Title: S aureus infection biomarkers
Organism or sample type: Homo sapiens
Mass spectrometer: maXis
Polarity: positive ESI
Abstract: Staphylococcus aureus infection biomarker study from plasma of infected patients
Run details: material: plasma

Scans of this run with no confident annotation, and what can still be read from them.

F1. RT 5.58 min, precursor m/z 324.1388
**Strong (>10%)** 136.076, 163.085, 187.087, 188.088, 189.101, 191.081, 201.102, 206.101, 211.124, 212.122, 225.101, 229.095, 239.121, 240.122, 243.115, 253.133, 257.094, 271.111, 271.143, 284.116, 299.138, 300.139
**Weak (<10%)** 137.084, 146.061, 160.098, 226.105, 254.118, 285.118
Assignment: Reads as calcium adduct ion (CaC16H27NOCl+). Confidence 0.65.

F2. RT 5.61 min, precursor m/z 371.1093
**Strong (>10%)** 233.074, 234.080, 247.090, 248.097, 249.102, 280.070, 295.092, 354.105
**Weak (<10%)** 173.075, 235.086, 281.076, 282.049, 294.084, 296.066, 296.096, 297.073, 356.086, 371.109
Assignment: Reads as iron adduct ion (FeC16H27O6+). Confidence 0.81.

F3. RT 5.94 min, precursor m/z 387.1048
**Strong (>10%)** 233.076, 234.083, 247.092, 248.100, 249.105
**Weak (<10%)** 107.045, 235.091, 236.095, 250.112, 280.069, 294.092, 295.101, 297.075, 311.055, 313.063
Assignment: Ion C21H20FO4S+, likely [M+H]+ of C21H19FO4S; structure open. Confidence 0.76.
Possible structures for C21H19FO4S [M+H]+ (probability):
- 44% COC(=O)CC1=C(C)C(=Cc2ccc(S(C)(=O)=O)cc2)c2ccc(F)cc21
- 6% CC1=C(CC(=O)O)c2cc(F)cc(C=Cc3ccc(S(C)(=O)=O)cc3)c2C1
- 5% COC(=O)CC1=C(C)C(=Cc2ccc(S(C)(=O)=O)cc2)c2cc(F)ccc21
- 45% something else

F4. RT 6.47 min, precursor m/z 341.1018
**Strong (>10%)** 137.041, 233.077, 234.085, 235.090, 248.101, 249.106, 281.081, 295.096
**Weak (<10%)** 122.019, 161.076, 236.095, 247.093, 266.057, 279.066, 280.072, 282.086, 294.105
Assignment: Mass differences fit CH2O2 to 295.096, C2H4O2 to 281.081. [M+H]+ of C20H17FO2S; best candidate, uncertain: sulindac sulfide, CSc1ccc(C=C2C(C)=C(CC(=O)O)c3cc(F)ccc32)cc1. Confidence 0.56.
Possible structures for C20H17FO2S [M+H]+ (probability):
- 56% sulindac sulfide, CSc1ccc(C=C2C(C)=C(CC(=O)O)c3cc(F)ccc32)cc1
- 44% something else

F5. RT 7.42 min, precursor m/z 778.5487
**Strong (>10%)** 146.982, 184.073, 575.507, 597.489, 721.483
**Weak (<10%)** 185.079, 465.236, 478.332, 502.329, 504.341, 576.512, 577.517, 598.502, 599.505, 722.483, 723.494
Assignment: Ion C44H77NO8P+, likely [M+H]+ of C44H76NO8P; structure open. Likely class: Glycerophospholipids. Confidence 0.87.

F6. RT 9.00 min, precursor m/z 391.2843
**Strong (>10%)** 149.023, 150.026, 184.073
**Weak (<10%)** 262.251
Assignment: Tentatively Diisooctyl phthalate, CC(C)CCCCCOC(=O)c1ccccc1C(=O)OCCCCCC(C)C or a related isomer (C24H38O4, [M+H]+). Likely class: Benzene and substituted derivatives. Confidence 0.66.
Possible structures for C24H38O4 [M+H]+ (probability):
- 5% Diisooctyl phthalate, CC(C)CCCCCOC(=O)c1ccccc1C(=O)OCCCCCC(C)C
- 5% Dioctyl Phthalate, CCCCCCCCOC(=O)c1ccccc1C(=O)OCCCCCCCC
- 90% something else

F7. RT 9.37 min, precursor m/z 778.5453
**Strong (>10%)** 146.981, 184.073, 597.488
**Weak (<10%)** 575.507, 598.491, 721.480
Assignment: Ion C44H77NO8P+, likely [M+H]+ of C44H76NO8P; structure open. Likely class: Glycerophospholipids. Confidence 0.90.
